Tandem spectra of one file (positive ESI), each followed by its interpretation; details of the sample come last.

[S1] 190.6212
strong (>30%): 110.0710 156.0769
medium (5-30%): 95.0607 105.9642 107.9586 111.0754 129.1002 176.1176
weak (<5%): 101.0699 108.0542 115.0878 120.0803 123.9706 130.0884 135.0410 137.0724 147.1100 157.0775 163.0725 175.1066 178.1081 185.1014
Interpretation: Unknown. Observed at 49 s.

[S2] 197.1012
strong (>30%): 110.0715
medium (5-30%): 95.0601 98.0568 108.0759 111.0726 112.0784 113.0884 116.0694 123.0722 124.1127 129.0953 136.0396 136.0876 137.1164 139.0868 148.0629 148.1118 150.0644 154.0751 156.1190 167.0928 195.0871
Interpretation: By mass alone: 95.0601 C5H7N2+. Observed at 57 s.

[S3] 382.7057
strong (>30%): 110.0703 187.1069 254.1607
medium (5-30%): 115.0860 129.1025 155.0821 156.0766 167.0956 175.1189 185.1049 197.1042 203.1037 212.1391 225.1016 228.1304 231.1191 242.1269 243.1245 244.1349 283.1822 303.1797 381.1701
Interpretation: By mass alone: 156.0766 C6H10N3O2+, 115.0860 C5H11N2O+. Observed at 123 s.

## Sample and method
Acquired on: maXis
Preparation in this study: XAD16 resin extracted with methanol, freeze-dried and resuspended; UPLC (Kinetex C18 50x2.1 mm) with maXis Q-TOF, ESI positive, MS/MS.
Run type: medium control
Medium: BHI with XAD16
Extract: methanol-water (4:1)
Method: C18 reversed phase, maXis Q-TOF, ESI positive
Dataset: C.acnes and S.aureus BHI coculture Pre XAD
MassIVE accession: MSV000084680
